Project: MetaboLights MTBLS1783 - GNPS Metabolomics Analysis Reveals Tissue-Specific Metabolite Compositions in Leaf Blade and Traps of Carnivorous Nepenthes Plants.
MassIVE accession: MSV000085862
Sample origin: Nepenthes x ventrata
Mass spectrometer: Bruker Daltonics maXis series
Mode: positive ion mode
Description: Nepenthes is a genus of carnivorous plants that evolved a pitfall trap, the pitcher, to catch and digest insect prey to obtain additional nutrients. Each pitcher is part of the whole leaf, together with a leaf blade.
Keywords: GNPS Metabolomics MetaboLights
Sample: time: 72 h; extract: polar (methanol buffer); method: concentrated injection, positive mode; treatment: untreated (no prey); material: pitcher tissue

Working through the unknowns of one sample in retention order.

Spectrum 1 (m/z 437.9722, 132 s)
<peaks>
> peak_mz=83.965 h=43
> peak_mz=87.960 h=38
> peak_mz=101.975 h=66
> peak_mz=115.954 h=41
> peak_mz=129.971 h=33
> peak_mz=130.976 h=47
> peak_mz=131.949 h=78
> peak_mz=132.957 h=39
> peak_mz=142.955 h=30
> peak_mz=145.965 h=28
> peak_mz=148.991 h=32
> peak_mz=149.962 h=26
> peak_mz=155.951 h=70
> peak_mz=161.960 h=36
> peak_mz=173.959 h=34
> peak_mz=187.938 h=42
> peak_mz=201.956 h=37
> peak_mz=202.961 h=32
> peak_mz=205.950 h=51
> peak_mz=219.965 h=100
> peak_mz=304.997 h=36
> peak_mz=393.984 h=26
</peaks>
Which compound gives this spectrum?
Reads as inorganic or metal-containing ion. A better scan would help confirm this.

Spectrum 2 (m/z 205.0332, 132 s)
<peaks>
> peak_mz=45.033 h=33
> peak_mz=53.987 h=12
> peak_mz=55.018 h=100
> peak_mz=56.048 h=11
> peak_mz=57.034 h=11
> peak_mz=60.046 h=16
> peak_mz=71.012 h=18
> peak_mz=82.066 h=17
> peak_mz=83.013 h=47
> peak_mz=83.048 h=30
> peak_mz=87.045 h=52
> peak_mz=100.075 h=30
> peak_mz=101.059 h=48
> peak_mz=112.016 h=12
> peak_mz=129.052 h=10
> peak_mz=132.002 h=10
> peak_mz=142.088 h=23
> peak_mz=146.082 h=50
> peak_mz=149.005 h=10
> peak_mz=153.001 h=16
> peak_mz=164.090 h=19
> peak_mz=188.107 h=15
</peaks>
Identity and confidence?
Ion formula probably C7H9O7+.
Assigned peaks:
- 45.033 C2H5O+
- 55.018 C3H3O+
- 57.034 C3H5O+
- 71.012 C3H3O2+
- 83.013 C4H3O2+
- 83.048 C5H7O+
- 87.045 C4H7O2+
- 112.016 C5H4O3+•

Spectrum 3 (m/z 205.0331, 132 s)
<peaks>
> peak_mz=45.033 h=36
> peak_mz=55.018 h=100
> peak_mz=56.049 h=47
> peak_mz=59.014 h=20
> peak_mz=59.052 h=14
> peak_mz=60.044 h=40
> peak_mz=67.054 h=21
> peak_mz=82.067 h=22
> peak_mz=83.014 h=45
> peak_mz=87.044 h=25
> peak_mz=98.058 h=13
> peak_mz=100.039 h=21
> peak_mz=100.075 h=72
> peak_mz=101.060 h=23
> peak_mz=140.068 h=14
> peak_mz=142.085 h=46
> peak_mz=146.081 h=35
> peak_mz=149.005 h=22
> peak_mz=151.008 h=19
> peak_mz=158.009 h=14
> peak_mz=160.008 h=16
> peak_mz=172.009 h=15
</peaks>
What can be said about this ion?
Ion formula probably C7H9O7+. Much of the strong signal is not assigned to this ion.

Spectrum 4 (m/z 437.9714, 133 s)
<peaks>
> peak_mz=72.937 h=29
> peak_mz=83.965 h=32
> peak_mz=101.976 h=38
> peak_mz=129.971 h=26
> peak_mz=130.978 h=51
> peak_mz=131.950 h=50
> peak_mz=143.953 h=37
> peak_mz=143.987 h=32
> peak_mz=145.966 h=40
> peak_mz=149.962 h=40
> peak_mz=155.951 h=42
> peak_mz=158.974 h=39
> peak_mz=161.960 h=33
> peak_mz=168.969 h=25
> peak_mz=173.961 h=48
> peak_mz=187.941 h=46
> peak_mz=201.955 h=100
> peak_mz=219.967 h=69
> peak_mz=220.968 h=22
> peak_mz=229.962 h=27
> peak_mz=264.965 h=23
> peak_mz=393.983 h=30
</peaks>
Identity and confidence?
Reads as inorganic or metal-containing ion.

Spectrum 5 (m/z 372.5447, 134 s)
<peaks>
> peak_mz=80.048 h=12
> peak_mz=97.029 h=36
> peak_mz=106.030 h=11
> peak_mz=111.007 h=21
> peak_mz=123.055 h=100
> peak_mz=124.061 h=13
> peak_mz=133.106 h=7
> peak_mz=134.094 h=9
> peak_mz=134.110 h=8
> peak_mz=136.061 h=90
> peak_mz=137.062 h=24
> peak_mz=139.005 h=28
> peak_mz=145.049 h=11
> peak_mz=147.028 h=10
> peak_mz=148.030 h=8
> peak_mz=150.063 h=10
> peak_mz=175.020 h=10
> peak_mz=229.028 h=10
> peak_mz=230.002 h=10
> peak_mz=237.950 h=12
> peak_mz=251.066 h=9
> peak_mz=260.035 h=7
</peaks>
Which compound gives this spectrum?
Low-mass fragments fit 111.007 C5H3O3+, 97.029 C5H5O2+.

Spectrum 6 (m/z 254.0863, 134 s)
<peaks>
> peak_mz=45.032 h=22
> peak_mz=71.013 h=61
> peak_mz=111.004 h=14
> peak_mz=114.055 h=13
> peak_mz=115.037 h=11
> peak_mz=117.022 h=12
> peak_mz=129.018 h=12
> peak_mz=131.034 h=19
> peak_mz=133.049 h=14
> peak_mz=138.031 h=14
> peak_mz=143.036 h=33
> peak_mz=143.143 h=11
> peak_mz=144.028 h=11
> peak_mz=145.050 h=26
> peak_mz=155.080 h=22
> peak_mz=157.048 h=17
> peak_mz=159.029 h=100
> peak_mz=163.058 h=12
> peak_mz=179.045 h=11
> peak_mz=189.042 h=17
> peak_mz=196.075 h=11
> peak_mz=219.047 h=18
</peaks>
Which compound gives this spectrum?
Likely formula C8H12O8 ([M+NH4]+, ion C8H16NO8+). A better scan would help confirm this.
Chance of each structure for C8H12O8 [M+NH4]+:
- COC(=O)C(O)C(O)(CC(=O)O)C(=O)OC, p=0.10
- COC(=O)C1OC(O)C(O)OC1C(=O)OC (in silico), p=0.04
- not listed, p=0.86
Assigned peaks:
- 45.032 C2H5O+
- 71.013 C3H3O2+
- 129.018 C5H5O4+
- 131.034 C5H7O4+
- 133.049 C5H9O4+
- 138.031 C7H6O3+•
- 145.050 C6H9O4+
- 159.029 C6H7O5+ (loss of C2H9NO3)

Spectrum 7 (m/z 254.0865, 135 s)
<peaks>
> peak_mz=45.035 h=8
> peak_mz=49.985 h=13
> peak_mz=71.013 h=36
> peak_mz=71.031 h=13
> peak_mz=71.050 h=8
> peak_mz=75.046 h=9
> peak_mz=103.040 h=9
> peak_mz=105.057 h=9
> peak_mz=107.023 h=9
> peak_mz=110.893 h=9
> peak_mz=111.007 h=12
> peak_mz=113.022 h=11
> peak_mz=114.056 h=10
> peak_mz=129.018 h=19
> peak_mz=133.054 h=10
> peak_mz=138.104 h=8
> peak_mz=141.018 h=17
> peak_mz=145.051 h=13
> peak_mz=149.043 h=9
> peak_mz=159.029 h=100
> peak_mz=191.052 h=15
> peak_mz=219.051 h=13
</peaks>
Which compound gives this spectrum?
Ion formula probably C8H16NO8+.
Chance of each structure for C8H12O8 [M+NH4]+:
- 6-acetyloxy-glucuronic acid, CC(=O)OC1OC(C(=O)O)C(O)C(O)C1O, p=0.21
- not listed, p=0.79
Assigned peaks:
- 45.035 C2H5O+
- 71.013 C3H3O2+
- 71.050 C4H7O+
- 111.007 C5H3O3+
- 113.022 C5H5O3+
- 129.018 C5H5O4+
- 141.018 C6H5O4+
- 149.043 C5H9O5+
- 159.029 C6H7O5+ (loss of C2H9NO3)
- 219.051 C8H11O7+ (loss of H2O + NH3)

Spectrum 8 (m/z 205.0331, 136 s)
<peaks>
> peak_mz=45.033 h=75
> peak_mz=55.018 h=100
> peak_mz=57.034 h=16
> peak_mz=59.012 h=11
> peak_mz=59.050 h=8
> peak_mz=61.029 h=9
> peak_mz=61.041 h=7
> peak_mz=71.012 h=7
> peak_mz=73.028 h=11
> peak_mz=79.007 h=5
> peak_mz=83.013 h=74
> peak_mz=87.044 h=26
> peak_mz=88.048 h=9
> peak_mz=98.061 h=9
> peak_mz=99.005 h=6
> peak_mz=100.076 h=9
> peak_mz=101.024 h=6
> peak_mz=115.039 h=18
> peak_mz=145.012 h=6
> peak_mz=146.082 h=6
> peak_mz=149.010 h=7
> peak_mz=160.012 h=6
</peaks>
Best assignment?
Likely formula C7H8O7 ([M+H]+, ion C7H9O7+).
Chance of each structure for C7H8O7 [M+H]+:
- COC(=O)C(O)C1COC(=O)C(=O)O1 (in silico), p=0.08
- dimethyl 2-oxo-1,3-dioxolane-4,5-dicarboxylate, COC(=O)C1OC(=O)OC1C(=O)OC, p=0.06
- COC(=O)C1OC(=O)C(=O)OC1CO (in silico), p=0.03
- not listed, p=0.83
Assigned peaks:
- 45.033 C2H5O+
- 55.018 C3H3O+
- 57.034 C3H5O+
- 59.012 C2H3O2+
- 61.029 C2H5O2+
- 71.012 C3H3O2+
- 73.028 C3H5O2+
- 83.013 C4H3O2+
- 87.044 C4H7O2+
- 101.024 C4H5O3+
- 115.039 C5H7O3+ (loss of C2H2O4)
- 145.012 C5H5O5+ (loss of C2H4O2)
